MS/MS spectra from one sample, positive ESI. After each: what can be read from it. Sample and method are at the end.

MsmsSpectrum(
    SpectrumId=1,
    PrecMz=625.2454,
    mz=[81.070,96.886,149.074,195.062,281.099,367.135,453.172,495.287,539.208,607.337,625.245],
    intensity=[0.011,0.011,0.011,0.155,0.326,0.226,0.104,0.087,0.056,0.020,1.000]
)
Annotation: [M+Na]+ of C28H42O14; best candidate, uncertain: CC1CC(=O)OC(C)CC(=O)OC(C)CC(=O)OC(C)CC(=O)OC(C)CC(=O)OC(C)CC(=O)OC(C)CC(=O)O1. CE 25.
Ranked candidates for C28H42O14 [M+Na]+: 0.57 CC1CC(=O)OC(C)CC(=O)OC(C)CC(=O)OC(C)CC(=O)OC(C)CC(=O)OC(C)CC(=O)OC(C)CC(=O)O1; 0.06 CCC1OC(=O)C(CC)OC(=O)C(CC)OC(=O)C(CC)OC(=O)C(CC)OC(=O)C(CC)OC(=O)C(CC)OC1=O; 0.37 something else
Annotated peaks: 195.062: C8H12NaO4+; 281.099: C12H18NaO6+; 625.245: C28H42NaO14+ precursor

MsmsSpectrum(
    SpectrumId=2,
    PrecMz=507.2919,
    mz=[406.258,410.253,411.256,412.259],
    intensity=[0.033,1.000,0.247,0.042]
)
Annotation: Composition C26H44NaO8+; not identified further. A better scan would help confirm this. Some main peaks are unassigned, so the spectrum may be mixed.

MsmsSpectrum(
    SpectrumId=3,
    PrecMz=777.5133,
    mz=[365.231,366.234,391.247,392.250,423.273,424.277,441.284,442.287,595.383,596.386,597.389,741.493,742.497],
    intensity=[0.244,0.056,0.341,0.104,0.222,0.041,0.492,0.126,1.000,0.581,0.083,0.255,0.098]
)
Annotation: Composition C44H73O11+; not identified further. A better scan would help confirm this.
Annotated peaks: 441.284: C24H41O7+; 595.383: C33H55O9+ (C11H18O2 lost); 741.493: C44H69O9+ (2 H2O lost)

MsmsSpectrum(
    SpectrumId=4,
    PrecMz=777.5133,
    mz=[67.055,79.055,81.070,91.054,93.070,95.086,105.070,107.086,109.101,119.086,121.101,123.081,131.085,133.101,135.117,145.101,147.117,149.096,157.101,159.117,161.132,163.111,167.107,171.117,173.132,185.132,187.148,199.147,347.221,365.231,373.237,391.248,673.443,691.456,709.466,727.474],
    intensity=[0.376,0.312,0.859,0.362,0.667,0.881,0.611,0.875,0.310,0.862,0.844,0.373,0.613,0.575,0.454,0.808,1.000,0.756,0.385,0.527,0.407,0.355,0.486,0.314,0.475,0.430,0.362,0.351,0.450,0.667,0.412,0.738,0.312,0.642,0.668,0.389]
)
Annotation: Ion C44H73O11+, likely [M+H]+ of C44H72O11; structure open. CE 25.
Annotated peaks: 67.055: C5H7+; 79.055: C6H7+; 81.070: C6H9+; 91.054: C7H7+; 93.070: C7H9+; 95.086: C7H11+; 105.070: C8H9+; 107.086: C8H11+; 109.101: C8H13+; 119.086: C9H11+; 121.101: C9H13+; 123.081: C8H11O+; 131.085: C10H11+; 133.101: C10H13+; 135.117: C10H15+; 145.101: C11H13+; 147.117: C11H15+; 149.096: C10H13O+; 157.101: C12H13+; 159.117: C12H15+; 161.132: C12H17+; 163.111: C11H15O+; 167.107: C10H15O2+; 171.117: C13H15+; 173.132: C13H17+; 185.132: C14H17+; 187.148: C14H19+; 199.147: C15H19+; 347.221: C21H31O4+; 365.231: C21H33O5+; 373.237: C23H33O4+; 391.248: C23H35O5+; 691.456: C43H63O7+ (CH10O4 lost); 709.466: C43H65O8+ (CH8O3 lost)

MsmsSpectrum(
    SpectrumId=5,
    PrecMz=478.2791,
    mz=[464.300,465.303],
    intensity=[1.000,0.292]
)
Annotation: Tentative composition C26H40NO7+. This ion alone may not settle the call. Some main peaks are unassigned, so the spectrum may be mixed.

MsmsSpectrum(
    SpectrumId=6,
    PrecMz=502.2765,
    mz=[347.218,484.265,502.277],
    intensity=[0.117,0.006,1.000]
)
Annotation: Tentative composition C26H41NNaO7+. This ion alone may not settle the call. CE 25.
Annotated peaks: 347.218: C19H32NaO4+ (C7H9NO3 lost); 502.277: C26H41NNaO7+ precursor

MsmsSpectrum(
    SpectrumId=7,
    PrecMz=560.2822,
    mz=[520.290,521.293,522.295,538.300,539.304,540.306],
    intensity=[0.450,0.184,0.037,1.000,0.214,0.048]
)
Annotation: Tentative composition C28H43NNaO9+. Some main peaks are unassigned, so the spectrum may be mixed.

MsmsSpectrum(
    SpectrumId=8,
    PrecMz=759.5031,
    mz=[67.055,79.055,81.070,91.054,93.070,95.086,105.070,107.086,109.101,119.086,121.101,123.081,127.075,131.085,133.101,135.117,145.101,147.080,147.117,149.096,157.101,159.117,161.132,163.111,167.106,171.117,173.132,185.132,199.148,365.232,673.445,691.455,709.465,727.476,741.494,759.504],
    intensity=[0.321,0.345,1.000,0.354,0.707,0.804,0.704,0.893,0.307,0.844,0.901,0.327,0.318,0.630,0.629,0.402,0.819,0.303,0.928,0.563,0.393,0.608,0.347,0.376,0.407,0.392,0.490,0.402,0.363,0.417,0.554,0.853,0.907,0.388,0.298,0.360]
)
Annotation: Tentative composition C44H71O10+. CE 25.
Annotated peaks: 67.055: C5H7+; 79.055: C6H7+; 81.070: C6H9+; 91.054: C7H7+; 93.070: C7H9+; 95.086: C7H11+; 105.070: C8H9+; 107.086: C8H11+; 109.101: C8H13+; 119.086: C9H11+; 121.101: C9H13+; 123.081: C8H11O+; 127.075: C7H11O2+; 131.085: C10H11+; 133.101: C10H13+; 135.117: C10H15+; 145.101: C11H13+; 147.080: C10H11O+; 147.117: C11H15+; 149.096: C10H13O+; 157.101: C12H13+; 159.117: C12H15+; 161.132: C12H17+; 163.111: C11H15O+; 167.106: C10H15O2+; 171.117: C13H15+; 173.132: C13H17+; 185.132: C14H17+; 199.148: C15H19+; 365.232: C21H33O5+; 673.445: C43H61O6+ (CH10O4 lost); 741.494: C44H69O9+ (H2O lost); 759.504: C44H71O10+ precursor

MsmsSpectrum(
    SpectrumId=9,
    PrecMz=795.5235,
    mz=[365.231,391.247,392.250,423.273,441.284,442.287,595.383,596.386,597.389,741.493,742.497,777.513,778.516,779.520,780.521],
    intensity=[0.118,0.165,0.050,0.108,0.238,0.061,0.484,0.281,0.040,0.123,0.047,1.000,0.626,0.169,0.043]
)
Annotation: Tentative composition C44H75O12+. This ion alone may not settle the call.
Annotated peaks: 441.284: C24H41O7+; 595.383: C33H55O9+; 741.493: C44H69O9+ (3 H2O lost); 777.513: C44H73O11+ (H2O lost)

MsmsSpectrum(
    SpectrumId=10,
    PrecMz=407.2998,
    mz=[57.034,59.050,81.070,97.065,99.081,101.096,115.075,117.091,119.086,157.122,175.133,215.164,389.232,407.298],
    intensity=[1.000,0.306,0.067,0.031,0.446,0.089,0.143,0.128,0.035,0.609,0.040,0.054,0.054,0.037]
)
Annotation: [M+H]+ of C21H42O7; best candidate, uncertain: C=CCOCC(C)OCC(C)OCC(C)OCC(C)OCC(C)OCC(C)O. CE 25.
Ranked candidates for C21H42O7 [M+H]+: 0.53 C=CCOCC(C)OCC(C)OCC(C)OCC(C)OCC(C)OCC(C)O; 0.47 something else
Annotated peaks: 57.034: C3H5O+; 59.050: C3H7O+; 81.070: C6H9+; 99.081: C6H11O+; 101.096: C6H13O+; 115.075: C6H11O2+; 117.091: C6H13O2+; 157.122: C9H17O2+; 215.164: C12H23O3+ (C9H20O4 lost); 407.298: C21H43O7+ precursor

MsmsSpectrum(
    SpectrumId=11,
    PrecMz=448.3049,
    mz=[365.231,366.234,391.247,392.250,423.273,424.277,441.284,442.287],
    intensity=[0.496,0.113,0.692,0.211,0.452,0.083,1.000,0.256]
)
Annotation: Tentative composition C26H42NO5+. Some main peaks are unassigned, so the spectrum may be mixed.

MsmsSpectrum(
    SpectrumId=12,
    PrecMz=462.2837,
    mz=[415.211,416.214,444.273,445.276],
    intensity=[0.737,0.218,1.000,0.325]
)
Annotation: Composition C26H40NO6+; not identified further. A better scan would help confirm this. Some main peaks are unassigned, so the spectrum may be mixed.

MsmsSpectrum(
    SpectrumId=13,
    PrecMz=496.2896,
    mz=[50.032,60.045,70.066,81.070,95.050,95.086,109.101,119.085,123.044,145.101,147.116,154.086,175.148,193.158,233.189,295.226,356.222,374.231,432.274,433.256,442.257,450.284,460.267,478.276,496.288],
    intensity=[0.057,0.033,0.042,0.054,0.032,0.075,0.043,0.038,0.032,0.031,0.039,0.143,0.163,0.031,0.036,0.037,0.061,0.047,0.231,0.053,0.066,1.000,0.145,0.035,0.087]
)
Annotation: Tentative composition C26H42NO8+. CE 25.

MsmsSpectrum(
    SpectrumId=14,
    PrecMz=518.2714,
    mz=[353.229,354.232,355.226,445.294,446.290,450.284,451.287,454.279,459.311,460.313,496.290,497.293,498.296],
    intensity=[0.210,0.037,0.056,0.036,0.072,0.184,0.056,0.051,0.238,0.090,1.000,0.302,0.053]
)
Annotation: Tentative composition C26H41NNaO8+. This ion alone may not settle the call. Some main peaks are unassigned, so the spectrum may be mixed.

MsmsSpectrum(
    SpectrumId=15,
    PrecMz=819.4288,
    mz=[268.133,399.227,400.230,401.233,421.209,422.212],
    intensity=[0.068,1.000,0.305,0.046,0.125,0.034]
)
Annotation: Ion C46H60N4NaO8+, likely [2M+Na]+ of C23H30N2O4; structure open. This ion alone may not settle the call.
Annotated peaks: 268.133: C17H18NO2+; 399.227: C23H31N2O4+

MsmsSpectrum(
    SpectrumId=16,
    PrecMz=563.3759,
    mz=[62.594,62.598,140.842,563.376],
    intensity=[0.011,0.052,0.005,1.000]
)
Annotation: Composition C27H56NaO10+; not identified further. This ion alone may not settle the call. CE 25.
